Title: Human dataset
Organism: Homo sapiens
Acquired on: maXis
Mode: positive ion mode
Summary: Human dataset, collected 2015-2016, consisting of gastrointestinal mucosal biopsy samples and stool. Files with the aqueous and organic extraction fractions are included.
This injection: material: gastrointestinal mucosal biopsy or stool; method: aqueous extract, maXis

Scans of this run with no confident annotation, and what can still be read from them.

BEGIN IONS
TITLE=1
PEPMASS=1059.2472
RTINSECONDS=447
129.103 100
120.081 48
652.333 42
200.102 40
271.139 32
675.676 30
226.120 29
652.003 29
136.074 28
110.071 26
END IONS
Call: No annotation.

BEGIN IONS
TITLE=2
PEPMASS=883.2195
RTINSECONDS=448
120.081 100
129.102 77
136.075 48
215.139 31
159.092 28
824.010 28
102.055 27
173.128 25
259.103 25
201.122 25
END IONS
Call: Low-mass fragments fit 102.055 C4H8NO2+.

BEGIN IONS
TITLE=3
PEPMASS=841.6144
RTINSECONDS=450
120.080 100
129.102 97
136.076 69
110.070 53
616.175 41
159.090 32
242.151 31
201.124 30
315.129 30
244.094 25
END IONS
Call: Low-mass fragments fit 136.076 C8H10NO+.
